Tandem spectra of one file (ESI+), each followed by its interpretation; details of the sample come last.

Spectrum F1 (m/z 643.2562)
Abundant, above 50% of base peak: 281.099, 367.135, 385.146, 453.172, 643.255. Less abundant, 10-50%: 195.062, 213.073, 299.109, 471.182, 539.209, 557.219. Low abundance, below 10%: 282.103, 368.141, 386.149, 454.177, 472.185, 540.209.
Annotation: [M+Na]+ of C28H44O15, probably CC(O)CC(=O)OC(C)CC(=O)OC(C)CC(=O)OC(C)CC(=O)OC(C)CC(=O)OC(C)CC(=O)OC(C)CC(=O)O. Class: Carboxylic acids and derivatives. It comes off at 463 s.
Ranked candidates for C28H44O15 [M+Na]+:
CC(O)CC(=O)OC(C)CC(=O)OC(C)CC(=O)OC(C)CC(=O)OC(C)CC(=O)OC(C)CC(=O)OC(C)CC(=O)O (80%)
none of these (20%)
Peak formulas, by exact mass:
643.255 C28H44NaO15+ precursor
557.219 C24H38NaO13+ loss of C4H6O2
539.209 C24H36NaO12+
471.182 C20H32NaO11+
453.172 C20H30NaO10+
385.146 C16H26NaO9+
367.135 C16H24NaO8+
299.109 C12H20NaO7+
281.099 C12H18NaO6+
213.073 C8H14NaO5+
195.062 C8H12NaO4+

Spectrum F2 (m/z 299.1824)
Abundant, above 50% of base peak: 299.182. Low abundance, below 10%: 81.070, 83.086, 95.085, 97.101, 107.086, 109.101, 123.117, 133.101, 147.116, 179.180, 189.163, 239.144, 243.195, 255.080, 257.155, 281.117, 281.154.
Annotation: By mass alone: 147.116 C11H15+, 133.101 C10H13+, 123.117 C9H15+, 109.101 C8H13+, 97.101 C7H13+, 95.085 C7H11+, 83.086 C6H11+, 81.070 C6H9+. No confident formula. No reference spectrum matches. It comes off at 480 s.

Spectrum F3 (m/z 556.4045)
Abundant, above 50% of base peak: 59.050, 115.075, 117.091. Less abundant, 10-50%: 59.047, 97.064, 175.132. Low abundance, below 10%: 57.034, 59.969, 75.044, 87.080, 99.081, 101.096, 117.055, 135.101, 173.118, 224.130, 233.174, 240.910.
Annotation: Ion C27H58NO10+, likely [M+NH4]+ of C27H54O10; structure open. Class: Organooxygen compounds. It comes off at 483 s.
Peak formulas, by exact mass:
233.174 C12H25O4+
175.132 C9H19O3+
117.091 C6H13O2+
115.075 C6H11O2+
99.081 C6H11O+
97.064 C6H9O+
59.050 C3H7O+

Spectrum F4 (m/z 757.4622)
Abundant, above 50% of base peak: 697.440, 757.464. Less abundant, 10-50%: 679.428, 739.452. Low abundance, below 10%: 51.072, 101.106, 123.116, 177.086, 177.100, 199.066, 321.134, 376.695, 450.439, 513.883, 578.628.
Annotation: Ion C42H65N2O10+, likely [M+H]+ of C42H64N2O10; structure open. It comes off at 484 s.
Ranked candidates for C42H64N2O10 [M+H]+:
CNCCNCC1(O)C2OC(=O)C=C2C2C(CC3(O)C2(C)CCC2C3(O)CC3CC(C(C)C4CCCC4)CCC4C(O)CCC2(C=O)C34OC(C)=O)C1O (in silico) (5%)
CNCCNCC1(O)C2OC(=O)C=C2C2C(CC3(OC(C)=O)C2(C)CCC2C3(O)CC3CC(C(C)C4CCCC4)CCC4C(O)CCC2(C=O)C34O)C1O (in silico) (3%)
CNCCNCC1(O)C2OC(=O)C=C2C2C(CC3(O)C2(C)CCC2C3(O)CC3CC(C(C)C4CCCC4)CCC4C(OC(C)=O)CCC2(C=O)C34O)C1O (in silico) (3%)
none of these (89%)
Peak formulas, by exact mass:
757.464 C42H65N2O10+ precursor
739.452 C42H63N2O9+ loss of H2O
697.440 C40H61N2O8+ loss of C2H4O2
679.428 C40H59N2O7+ loss of C2H6O3
177.086 C6H13N2O4+
123.116 C9H15+
101.106 C5H13N2+

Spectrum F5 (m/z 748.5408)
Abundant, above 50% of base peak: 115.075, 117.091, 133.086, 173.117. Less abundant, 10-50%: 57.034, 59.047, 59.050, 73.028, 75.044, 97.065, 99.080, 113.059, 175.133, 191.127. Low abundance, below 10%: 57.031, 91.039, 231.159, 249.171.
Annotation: Ion C36H78NO14+, likely [M+NH4]+ of C36H74O14; structure open. It comes off at 487 s.
Peak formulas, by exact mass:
231.159 C12H23O4+
191.127 C9H19O4+
175.133 C9H19O3+
173.117 C9H17O3+
133.086 C6H13O3+
117.091 C6H13O2+
115.075 C6H11O2+
113.059 C6H9O2+
99.080 C6H11O+
97.065 C6H9O+
91.039 C3H7O3+
75.044 C3H7O2+
73.028 C3H5O2+
59.050 C3H7O+
57.034 C3H5O+

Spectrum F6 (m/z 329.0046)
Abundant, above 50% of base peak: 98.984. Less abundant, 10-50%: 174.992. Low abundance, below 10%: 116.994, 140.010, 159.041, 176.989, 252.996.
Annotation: Tentative composition C9H19Cl3O4P+. The selected precursor is its M+2 isotope peak. It comes off at 488 s.

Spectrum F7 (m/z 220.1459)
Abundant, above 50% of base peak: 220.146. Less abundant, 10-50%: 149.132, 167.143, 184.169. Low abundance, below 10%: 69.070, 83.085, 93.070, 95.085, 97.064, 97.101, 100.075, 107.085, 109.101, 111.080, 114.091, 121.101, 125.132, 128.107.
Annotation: Tentative composition C11H23ClNO+. It comes off at 491 s.
Peak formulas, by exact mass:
220.146 C11H23ClNO+ precursor
184.169 C11H22NO+ loss of HCl
128.107 C7H14NO+ loss of C4H9Cl
125.132 C9H17+ loss of C2H6ClNO
114.091 C6H12NO+
111.080 C7H11O+
109.101 C8H13+
107.085 C8H11+
100.075 C5H10NO+
97.101 C7H13+
97.064 C6H9O+
95.085 C7H11+
93.070 C7H9+
83.085 C6H11+
69.070 C5H9+

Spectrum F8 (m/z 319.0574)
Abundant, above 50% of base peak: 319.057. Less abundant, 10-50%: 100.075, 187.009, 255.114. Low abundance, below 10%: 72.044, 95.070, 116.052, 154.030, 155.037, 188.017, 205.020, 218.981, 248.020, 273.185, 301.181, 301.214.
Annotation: Ion C10H20N2NaO2S3+, likely [M+Na]+ of C10H20N2O2S3; structure open. It comes off at 492 s.
Ranked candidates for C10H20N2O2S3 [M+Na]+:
CCN(CC)C(=O)SSSC(=O)N(CC)CC (in silico) (20%)
none of these (80%)
Peak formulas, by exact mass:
319.057 C10H20N2NaO2S3+ precursor
255.114 C10H20N2NaO2S+ loss of S2
188.017 C5H11NNaOS2+
154.030 C5H9NNaOS+
100.075 C5H10NO+

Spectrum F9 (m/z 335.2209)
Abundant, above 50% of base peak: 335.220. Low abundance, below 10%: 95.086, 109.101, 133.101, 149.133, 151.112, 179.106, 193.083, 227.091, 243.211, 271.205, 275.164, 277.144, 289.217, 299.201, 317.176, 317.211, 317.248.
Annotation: Composition C20H31O4+; not identified further. It comes off at 496 s.
Peak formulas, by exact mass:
335.220 C20H31O4+ precursor
317.211 C20H29O3+ loss of H2O
277.144 C16H21O4+ loss of C4H10
275.164 C17H23O3+ loss of C3H8O
271.205 C19H27O+ loss of CH2O2 + H2O
243.211 C18H27+ loss of C2H4O4
179.106 C11H15O2+
149.133 C11H17+
133.101 C10H13+
109.101 C8H13+
95.086 C7H11+

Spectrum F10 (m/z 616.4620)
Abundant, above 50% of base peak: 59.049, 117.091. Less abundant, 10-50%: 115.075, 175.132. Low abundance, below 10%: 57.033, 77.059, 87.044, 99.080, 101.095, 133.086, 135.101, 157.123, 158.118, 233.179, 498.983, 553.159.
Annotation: [M+NH4]+ of C30H62O11, probably PPG (10), CC(O)COC(C)COC(C)COC(C)COC(C)COC(C)COC(C)COC(C)COC(C)COC(C)CO. Class: Organooxygen compounds. It comes off at 497 s.
Ranked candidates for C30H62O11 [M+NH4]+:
PPG (10), CC(O)COC(C)COC(C)COC(C)COC(C)COC(C)COC(C)COC(C)COC(C)COC(C)CO (80%)
CC(O)COC(C)COC(C)COC(C)COC(C)COCC(C)OCC(C)OCC(C)OCC(C)OCC(C)O (6%)
none of these (14%)
Peak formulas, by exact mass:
175.132 C9H19O3+
117.091 C6H13O2+
115.075 C6H11O2+
101.095 C6H13O+
99.080 C6H11O+
59.049 C3H7O+

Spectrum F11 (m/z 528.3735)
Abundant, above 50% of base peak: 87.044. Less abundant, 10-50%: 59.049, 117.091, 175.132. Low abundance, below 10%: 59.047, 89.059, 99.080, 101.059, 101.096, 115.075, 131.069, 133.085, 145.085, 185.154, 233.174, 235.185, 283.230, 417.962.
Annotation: Ion C25H54NO10+, likely [M+NH4]+ of C25H50O10; structure open. It comes off at 501 s.
Peak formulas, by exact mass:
185.154 C11H21O2+
175.132 C9H19O3+
117.091 C6H13O2+
115.075 C6H11O2+
87.044 C4H7O2+
59.049 C3H7O+

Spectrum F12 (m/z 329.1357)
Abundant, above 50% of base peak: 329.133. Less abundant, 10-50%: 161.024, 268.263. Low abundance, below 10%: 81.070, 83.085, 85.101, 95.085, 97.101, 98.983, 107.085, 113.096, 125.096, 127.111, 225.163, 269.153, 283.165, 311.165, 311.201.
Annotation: Tentative composition C17H22NaO5+. It comes off at 503 s.

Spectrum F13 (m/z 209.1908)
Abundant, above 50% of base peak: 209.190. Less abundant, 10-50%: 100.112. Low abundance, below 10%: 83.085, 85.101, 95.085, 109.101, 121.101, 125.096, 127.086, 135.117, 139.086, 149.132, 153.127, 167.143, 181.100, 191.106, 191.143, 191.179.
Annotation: Precursor loses C3H6 to 167.143, C4H8 to 153.127. By mass alone: 167.143 C11H19O+, 153.127 C10H17O+, 149.132 C11H17+, 135.117 C10H15+, 125.096 C8H13O+, 121.101 C9H13+, 109.101 C8H13+, 95.085 C7H11+, 85.101 C6H13+, 83.085 C6H11+. No confident formula. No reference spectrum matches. It comes off at 504 s.

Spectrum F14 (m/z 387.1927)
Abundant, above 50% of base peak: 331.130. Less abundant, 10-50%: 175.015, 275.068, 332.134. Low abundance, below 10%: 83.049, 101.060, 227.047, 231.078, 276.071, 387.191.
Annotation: Precursor loses C4H8 to 331.130. Formula candidates: C19H32O6P+ (85% of fragment height). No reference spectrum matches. It comes off at 506 s.

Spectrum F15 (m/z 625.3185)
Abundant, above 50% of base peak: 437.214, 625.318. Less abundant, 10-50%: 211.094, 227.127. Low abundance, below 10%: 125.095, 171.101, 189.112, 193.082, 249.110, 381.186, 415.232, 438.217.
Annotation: Tentative composition C30H50NaO12+. It comes off at 508 s.
Peak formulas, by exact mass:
625.318 C30H50NaO12+ precursor
437.214 C21H34NaO8+
415.232 C21H35O8+
227.127 C12H19O4+
211.094 C9H16NaO4+

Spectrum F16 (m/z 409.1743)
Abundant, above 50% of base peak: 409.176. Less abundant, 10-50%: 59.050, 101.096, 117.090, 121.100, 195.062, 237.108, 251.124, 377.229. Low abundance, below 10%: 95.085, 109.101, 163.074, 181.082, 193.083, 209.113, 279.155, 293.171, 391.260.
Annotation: By mass alone: 121.100 C9H13+, 117.090 C6H13O2+, 109.101 C8H13+, 101.096 C6H13O+, 95.085 C7H11+. No confident formula. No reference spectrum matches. It comes off at 508 s.

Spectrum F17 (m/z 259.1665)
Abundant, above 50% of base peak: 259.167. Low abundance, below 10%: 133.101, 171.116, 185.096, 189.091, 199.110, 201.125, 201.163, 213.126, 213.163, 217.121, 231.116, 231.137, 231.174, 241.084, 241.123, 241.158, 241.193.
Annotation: Composition C15H24NaO2+; not identified further. This ion alone may not settle the call. It comes off at 512 s.

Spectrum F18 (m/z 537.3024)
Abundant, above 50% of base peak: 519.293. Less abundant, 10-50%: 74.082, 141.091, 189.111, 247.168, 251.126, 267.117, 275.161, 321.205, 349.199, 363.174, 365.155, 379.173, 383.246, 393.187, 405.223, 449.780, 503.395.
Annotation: Tentative composition C27H46NaO9+. It comes off at 519 s.

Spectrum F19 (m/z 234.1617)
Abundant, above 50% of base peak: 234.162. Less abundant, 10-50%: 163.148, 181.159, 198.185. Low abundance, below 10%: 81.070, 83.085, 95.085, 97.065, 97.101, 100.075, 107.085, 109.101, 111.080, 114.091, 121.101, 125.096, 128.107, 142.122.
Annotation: Tentative composition C12H25ClNO+. It comes off at 521 s.
Peak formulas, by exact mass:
234.162 C12H25ClNO+ precursor
198.185 C12H24NO+ loss of HCl
142.122 C8H16NO+ loss of C4H9Cl
128.107 C7H14NO+
125.096 C8H13O+
121.101 C9H13+
114.091 C6H12NO+
111.080 C7H11O+
109.101 C8H13+
107.085 C8H11+
100.075 C5H10NO+
97.101 C7H13+
97.065 C6H9O+
95.085 C7H11+
83.085 C6H11+
81.070 C6H9+

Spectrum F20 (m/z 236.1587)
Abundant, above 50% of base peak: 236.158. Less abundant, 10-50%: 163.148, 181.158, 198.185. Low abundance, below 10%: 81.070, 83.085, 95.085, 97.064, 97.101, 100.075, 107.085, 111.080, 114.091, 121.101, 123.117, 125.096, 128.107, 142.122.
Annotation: Tentative composition C12H25ClNO+. The selected precursor is its M+2 isotope peak. It comes off at 522 s.

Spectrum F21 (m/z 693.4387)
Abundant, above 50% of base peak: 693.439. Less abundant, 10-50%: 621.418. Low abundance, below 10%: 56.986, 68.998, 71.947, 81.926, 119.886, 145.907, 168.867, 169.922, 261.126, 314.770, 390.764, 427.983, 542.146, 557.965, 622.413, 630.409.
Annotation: Ion C33H66NaO13+, likely [M+Na]+ of C33H66O13; structure open. This ion alone may not settle the call. It comes off at 522 s.
Peak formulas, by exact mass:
693.439 C33H66NaO13+ precursor
261.126 C19H17O+

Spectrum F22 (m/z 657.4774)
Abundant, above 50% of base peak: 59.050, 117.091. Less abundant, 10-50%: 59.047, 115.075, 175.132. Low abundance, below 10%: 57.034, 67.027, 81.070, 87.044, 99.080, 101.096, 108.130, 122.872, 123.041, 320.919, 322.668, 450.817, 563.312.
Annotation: Tentatively PPG (11), CC(O)COC(C)COC(C)COC(C)COC(C)COC(C)COC(C)COC(C)COC(C)COC(C)COC(C)CO (C33H68O12, [M+H]+). This scan alone may not settle the call. It comes off at 524 s.
Ranked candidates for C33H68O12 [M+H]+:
PPG (11), CC(O)COC(C)COC(C)COC(C)COC(C)COC(C)COC(C)COC(C)COC(C)COC(C)COC(C)CO (55%)
none of these (45%)
Peak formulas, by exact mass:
175.132 C9H19O3+
117.091 C6H13O2+
115.075 C6H11O2+
101.096 C6H13O+
99.080 C6H11O+
59.050 C3H7O+

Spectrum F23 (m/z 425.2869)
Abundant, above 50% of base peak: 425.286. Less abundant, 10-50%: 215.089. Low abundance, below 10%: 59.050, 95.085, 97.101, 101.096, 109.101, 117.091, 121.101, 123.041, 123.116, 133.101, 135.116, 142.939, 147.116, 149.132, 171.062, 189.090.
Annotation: Tentative composition C22H42NaO6+. This scan alone may not settle the call. It comes off at 524 s.
Peak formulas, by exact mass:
425.286 C22H42NaO6+ precursor
215.089 C8H16NaO5+
189.090 C12H13O2+
171.062 C6H12NaO4+
149.132 C11H17+
147.116 C11H15+
135.116 C10H15+
133.101 C10H13+
123.116 C9H15+
123.041 C5H8NaO2+
121.101 C9H13+
117.091 C6H13O2+
109.101 C8H13+
101.096 C6H13O+
97.101 C7H13+
95.085 C7H11+
59.050 C3H7O+

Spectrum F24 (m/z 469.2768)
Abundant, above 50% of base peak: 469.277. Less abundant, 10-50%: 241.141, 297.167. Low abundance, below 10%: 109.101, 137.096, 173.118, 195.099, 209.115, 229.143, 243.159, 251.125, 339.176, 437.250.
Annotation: Tentative composition C23H42NaO8+. It comes off at 531 s.
Peak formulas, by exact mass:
469.277 C23H42NaO8+ precursor
437.250 C22H38NaO7+ loss of CH4O
339.176 C16H28NaO6+
297.167 C14H26NaO5+
251.125 C12H20NaO4+
243.159 C13H23O4+
241.141 C11H22NaO4+
229.143 C12H21O4+
209.115 C10H18NaO3+
195.099 C9H16NaO3+
173.118 C9H17O3+
137.096 C9H13O+
109.101 C8H13+

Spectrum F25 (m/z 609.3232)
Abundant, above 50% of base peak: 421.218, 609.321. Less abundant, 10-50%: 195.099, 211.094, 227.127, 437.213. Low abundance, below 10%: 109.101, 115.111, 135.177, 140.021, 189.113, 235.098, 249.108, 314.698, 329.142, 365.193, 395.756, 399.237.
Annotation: No confident formula. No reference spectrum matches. It comes off at 534 s.

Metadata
Source given for the study: environmental samples
Instrument: LTQ Orbitrap Elite
Material: sea spray aerosol on filter
Project: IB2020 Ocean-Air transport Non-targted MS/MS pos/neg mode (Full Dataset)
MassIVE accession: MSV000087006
